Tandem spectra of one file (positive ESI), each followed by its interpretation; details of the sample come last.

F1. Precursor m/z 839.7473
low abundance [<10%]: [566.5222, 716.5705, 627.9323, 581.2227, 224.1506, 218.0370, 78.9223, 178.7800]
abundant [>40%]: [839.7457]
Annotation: The ion is C53H100NaO5+. Another ion of the same compound would help confirm this.

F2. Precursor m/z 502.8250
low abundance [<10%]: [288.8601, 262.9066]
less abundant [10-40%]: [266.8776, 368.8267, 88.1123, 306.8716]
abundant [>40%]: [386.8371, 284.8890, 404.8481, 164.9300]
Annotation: Reads as inorganic or metal-containing ion.

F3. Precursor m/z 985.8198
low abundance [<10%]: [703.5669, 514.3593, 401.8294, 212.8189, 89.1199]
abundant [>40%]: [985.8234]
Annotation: The ion is C63H110NaO6+. Another ion of the same compound would help confirm this.

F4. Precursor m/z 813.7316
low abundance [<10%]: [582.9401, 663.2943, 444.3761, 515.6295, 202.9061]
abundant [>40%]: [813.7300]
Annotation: The ion is C51H98NaO5+. Another ion of the same compound would help confirm this.

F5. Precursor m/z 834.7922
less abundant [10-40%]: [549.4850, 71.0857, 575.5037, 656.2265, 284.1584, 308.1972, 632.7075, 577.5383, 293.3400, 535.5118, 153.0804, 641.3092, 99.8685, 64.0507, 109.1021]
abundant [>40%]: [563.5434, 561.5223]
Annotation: The ion is C53H104NO5+.

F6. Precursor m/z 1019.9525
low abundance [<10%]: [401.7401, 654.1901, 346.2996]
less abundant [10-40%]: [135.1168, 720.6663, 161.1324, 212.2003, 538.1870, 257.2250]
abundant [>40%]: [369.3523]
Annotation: By mass alone: 161.1324 C12H17+, 135.1168 C10H15+. No formula scored well. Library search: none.

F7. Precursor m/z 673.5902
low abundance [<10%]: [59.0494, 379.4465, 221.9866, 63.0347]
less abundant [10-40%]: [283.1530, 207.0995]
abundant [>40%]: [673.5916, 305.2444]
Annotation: Tentatively the lipid CE 18:1 (C45H78O2, [M+Na]+).
Assigned peaks: 59.0494: C3H7O+; 305.2444: C18H34NaO2+; 673.5916: C45H78NaO2+ precursor

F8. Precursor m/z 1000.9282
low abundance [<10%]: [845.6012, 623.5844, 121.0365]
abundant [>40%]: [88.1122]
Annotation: Tentative composition C64H122NO6+.

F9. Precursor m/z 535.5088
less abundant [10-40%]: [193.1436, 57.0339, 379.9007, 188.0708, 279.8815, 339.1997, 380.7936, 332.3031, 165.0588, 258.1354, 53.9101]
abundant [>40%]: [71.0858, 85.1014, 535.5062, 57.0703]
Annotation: Candidate ion formulas, none certain: C35H67O3+ (41% of fragment height). Top candidate: [M+H]+ of C35H66O3. If C35H67O3+: peaks explained: 85.1014 C6H13+, 71.0858 C5H11+, 57.0703 C4H9+, 57.0339 C3H5O+. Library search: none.

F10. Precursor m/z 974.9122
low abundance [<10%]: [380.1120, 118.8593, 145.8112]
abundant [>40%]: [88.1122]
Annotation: Tentative composition C62H120NO6+. Class: Glycerolipids.

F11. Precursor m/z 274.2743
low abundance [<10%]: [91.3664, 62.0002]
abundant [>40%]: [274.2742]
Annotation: Tentative composition C16H36NO2+. A better scan would help confirm this.

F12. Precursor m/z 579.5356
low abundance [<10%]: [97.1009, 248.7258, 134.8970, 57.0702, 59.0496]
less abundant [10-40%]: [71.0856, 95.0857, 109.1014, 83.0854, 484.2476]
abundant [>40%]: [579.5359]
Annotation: Tentative composition C37H71O4+.
Assigned peaks: 57.0702: C4H9+; 59.0496: C3H7O+; 71.0856: C5H11+; 83.0854: C6H11+; 95.0857: C7H11+; 97.1009: C7H13+; 109.1014: C8H13+; 579.5359: C37H71O4+ precursor

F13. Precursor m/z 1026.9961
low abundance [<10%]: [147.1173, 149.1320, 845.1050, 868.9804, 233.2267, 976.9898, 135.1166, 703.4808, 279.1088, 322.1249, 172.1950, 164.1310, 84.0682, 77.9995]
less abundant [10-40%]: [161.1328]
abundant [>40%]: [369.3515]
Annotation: Tentatively the lipid CE 44:4 (C71H124O2, [M+NH4]+).
Assigned peaks: 135.1166: C10H15+; 147.1173: C11H15+; 149.1320: C11H17+; 161.1328: C12H17+; 233.2267: C17H29+; 369.3515: C27H45+

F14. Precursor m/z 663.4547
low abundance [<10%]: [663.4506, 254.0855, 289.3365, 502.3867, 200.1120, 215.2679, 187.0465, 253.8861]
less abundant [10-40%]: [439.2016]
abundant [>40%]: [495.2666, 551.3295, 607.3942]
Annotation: Likely Tris(2,4-di-tert-butylphenyl)phosphate, CC(C)(C)c1ccc(OP(=O)(Oc2ccc(C(C)(C)C)cc2C(C)(C)C)Oc2ccc(C(C)(C)C)cc2C(C)(C)C)c(C(C)(C)C)c1 (C42H63O4P, [M+H]+). Class: Organic phosphoric acids and derivatives.
Assigned peaks: 495.2666: C30H40O4P+ (C12H24 lost); 551.3295: C34H48O4P+ (C8H16 lost); 663.4506: C42H64O4P+ precursor
Ranked candidates for C42H63O4P [M+H]+: Tris(2,4-di-tert-butylphenyl)phosphate, CC(C)(C)c1ccc(OP(=O)(Oc2ccc(C(C)(C)C)cc2C(C)(C)C)Oc2ccc(C(C)(C)C)cc2C(C)(C)C)c(C(C)(C)C)c1, p=79%; tris(3,5-ditert-butylphenyl) phosphate, CC(C)(C)c1cc(OP(=O)(Oc2cc(C(C)(C)C)cc(C(C)(C)C)c2)Oc2cc(C(C)(C)C)cc(C(C)(C)C)c2)cc(C(C)(C)C)c1, p=4%; something else, p=17%

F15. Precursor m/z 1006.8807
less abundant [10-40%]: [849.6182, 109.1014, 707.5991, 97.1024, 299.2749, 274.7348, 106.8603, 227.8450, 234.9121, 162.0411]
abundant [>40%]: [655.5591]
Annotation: The ion is C65H116NO6+.

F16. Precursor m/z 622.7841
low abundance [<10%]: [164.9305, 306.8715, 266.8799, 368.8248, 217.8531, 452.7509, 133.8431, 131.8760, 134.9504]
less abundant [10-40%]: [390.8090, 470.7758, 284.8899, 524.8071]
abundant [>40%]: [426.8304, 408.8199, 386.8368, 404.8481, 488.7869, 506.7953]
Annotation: Reads as inorganic or metal-containing ion.

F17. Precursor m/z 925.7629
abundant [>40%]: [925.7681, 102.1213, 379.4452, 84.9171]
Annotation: The ion is C57H106KO6+. Another ion of the same compound would help confirm this. Much of the strong signal is not assigned to this ion.

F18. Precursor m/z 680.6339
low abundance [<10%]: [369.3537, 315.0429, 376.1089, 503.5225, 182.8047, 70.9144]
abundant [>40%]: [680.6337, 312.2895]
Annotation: Candidate ion formulas, none certain: C46H82NO2+ (44% of fragment height). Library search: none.

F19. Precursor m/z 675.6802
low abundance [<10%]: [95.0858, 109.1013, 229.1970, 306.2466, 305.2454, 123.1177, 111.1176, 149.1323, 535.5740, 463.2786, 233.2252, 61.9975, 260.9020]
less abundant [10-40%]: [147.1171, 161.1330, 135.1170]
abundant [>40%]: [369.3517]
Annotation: Candidate ion formulas, none certain: C49H87+ (63% of fragment height). Top candidate: [M+H]+ of C49H86. If C49H87+: fragment formulas: 369.3517 C27H45+, 161.1330 C12H17+, 147.1171 C11H15+, 135.1170 C10H15+, 109.1013 C8H13+, 95.0858 C7H11+. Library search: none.

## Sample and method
Source: Homo sapiens
Acquired on: Thermo Q Exactive Orbitrap
Method: positive polarity, reversed-phase C18
Extract: butanol-methanol (1:1)
Strain: LNCaP AI
Material: LNCaP AI cells
This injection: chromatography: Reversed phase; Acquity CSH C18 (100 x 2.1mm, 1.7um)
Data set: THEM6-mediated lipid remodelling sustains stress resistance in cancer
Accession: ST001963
